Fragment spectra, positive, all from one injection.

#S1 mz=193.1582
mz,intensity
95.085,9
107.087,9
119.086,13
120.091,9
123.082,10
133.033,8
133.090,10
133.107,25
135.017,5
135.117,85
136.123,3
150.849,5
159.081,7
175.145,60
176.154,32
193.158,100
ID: Ion formula C13H21O+; adduct and structure open. This scan alone may not settle the call. tR 234 s.

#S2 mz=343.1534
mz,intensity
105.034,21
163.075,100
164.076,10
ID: Tentatively Di(propylene glycol) dibenzoate, CC(COCC(C)OC(=O)c1ccccc1)OC(=O)c1ccccc1 (C20H22O5, [M+H]+). This scan alone may not settle the call. tR 261 s.
Chance of each structure for C20H22O5 [M+H]+: Di(propylene glycol) dibenzoate, CC(COCC(C)OC(=O)c1ccccc1)OC(=O)c1ccccc1, p=50% | 2-(2-benzoyloxypropoxy)propyl benzoate, CC(COC(=O)c1ccccc1)OCC(C)OC(=O)c1ccccc1, p=7% | 3-(3-benzoyloxypropoxy)propyl benzoate, O=C(OCCCOCCCOC(=O)c1ccccc1)c1ccccc1, p=6% | other, p=37%
Assigned peaks: 105.034 C7H5O+ | 163.075 C10H11O2+

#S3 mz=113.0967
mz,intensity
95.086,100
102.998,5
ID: Ion C7H13O+, likely [M+H]+ of C7H12O; structure open. This scan alone may not settle the call. tR 229 s.
Chance of each structure for C7H12O [M+H]+: 2-methylcyclohexanone, CC1CCCCC1=O, p=12% | other, p=88%
Assigned peaks: 95.086 C7H11+ (loss of H2O)

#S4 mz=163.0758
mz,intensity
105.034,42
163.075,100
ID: Ion C10H11O2+, likely [M+H]+ of C10H10O2; structure open. tR 237 s.
Chance of each structure for C10H10O2 [M+H]+: Allyl benzoate, C=CCOC(=O)c1ccccc1, p=35% | Benzoylacetone, CC(=O)CC(=O)c1ccccc1, p=8% | cyclopropyl benzoate, O=C(OC1CC1)c1ccccc1, p=4% | other, p=53%
Assigned peaks: 105.034 C7H5O+ (loss of C3H6O) | 163.075 C10H11O2+ precursor

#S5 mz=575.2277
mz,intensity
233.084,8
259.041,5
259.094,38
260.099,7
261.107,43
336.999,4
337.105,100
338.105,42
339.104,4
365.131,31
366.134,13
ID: Ion C31H36NaO9+, likely [M+Na]+ of C31H36O9; structure open. tR 257 s.
Assigned peaks: 261.107 C13H18NaO4+

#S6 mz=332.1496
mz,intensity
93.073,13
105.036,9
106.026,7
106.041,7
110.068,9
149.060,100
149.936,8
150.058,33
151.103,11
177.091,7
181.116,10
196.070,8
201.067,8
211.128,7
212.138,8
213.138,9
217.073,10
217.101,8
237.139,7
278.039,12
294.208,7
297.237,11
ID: Tentative composition C18H22NO5+. tR 262 s.
Assigned peaks: 149.060 C9H9O2+ | 177.091 C11H13O2+ | 217.101 C17H13+

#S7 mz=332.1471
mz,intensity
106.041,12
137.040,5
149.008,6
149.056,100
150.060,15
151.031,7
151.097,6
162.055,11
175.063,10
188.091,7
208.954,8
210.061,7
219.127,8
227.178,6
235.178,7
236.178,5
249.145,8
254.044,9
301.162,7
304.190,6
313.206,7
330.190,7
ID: Ion formula C18H22NO5+; adduct and structure open. This scan alone may not settle the call. Some main peaks are unassigned, so the spectrum may be mixed. tR 227 s.

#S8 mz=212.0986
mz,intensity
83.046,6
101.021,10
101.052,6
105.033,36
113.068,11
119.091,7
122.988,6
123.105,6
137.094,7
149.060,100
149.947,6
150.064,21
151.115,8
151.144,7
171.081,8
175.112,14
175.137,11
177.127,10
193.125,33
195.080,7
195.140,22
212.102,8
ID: [M+H]+ of C11H14O4, probably 2-(2-Hydroxyethoxy)ethyl benzoate, O=C(OCCOCCO)c1ccccc1. Class: Benzene and substituted derivatives. What was isolated is the M+1 isotope of that ion. tR 242 s.

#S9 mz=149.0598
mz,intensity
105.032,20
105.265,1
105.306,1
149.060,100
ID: Ion formula C9H9O2+; adduct and structure open. This scan alone may not settle the call. tR 257 s.
Chance of each structure: Cinnamic acid, O=C(O)C=Cc1ccccc1 as [M+H]+, p=21% | Vinyl benzoate, C=COC(=O)c1ccccc1 as [M+H]+, p=7% | 2-Hydroxyethyl benzoate, O=C(OCCO)c1ccccc1 as [M+H-H2O]+, p=5% | 2-phenyl-1,3-dioxolan-2-ol, OC1(c2ccccc2)OCCO1 as [M+H-H2O]+, p=3% | other, p=64%
Assigned peaks: 105.032 C7H5O+ (loss of C2H4O) | 149.060 C9H9O2+ precursor

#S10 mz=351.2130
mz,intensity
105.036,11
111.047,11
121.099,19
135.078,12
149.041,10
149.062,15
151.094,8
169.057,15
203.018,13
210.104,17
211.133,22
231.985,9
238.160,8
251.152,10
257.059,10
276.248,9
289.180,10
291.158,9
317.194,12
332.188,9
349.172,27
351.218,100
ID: Tentative composition C18H32NaO5+. This scan alone may not settle the call. tR 220 s.

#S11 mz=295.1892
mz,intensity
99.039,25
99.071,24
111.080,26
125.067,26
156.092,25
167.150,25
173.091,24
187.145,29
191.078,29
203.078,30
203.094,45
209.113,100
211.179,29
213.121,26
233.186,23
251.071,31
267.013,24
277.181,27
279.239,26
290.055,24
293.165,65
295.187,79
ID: Tentative composition C17H27O4+. This scan alone may not settle the call. Some main peaks are unassigned, so the spectrum may be mixed. tR 229 s.

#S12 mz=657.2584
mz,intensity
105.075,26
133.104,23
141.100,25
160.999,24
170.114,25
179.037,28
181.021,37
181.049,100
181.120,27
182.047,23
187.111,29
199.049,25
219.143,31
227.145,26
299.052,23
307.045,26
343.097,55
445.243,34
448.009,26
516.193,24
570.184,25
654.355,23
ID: Tentative composition C34H41O13+. This scan alone may not settle the call. tR 225 s.

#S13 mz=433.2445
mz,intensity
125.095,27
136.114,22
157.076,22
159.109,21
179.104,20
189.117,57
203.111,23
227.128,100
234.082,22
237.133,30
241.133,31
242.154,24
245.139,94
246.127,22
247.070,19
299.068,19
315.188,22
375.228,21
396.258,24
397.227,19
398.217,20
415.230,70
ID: Ion formula C21H37O9+; adduct and structure open. This scan alone may not settle the call. Some main peaks are unassigned, so the spectrum may be mixed. tR 262 s.

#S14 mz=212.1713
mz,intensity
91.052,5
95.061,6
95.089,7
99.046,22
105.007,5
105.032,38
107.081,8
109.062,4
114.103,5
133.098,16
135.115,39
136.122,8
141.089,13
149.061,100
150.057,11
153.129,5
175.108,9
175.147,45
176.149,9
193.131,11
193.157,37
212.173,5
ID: Tentative composition C13H23O2+. What was isolated is the M+1 isotope of that ion. tR 233 s.

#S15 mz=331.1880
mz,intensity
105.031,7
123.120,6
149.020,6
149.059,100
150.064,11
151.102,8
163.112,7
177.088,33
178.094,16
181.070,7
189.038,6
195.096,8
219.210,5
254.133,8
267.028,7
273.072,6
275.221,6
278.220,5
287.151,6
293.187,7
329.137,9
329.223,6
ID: Tentative composition C20H27O4+. This scan alone may not settle the call. tR 260 s.
Assigned peaks: 149.059 C9H9O2+ | 163.112 C11H15O+

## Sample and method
Organism: Homo sapiens
Mass spectrometer: maXis
Study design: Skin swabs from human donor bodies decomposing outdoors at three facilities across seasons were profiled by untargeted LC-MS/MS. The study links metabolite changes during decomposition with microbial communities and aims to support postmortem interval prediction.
This injection: method: reverse phase C18, positive ESI, maXis II; treatment: decomposition of donor body outdoors; clinical group: deceased; material: skin swab; extract: 80% methanol
Project: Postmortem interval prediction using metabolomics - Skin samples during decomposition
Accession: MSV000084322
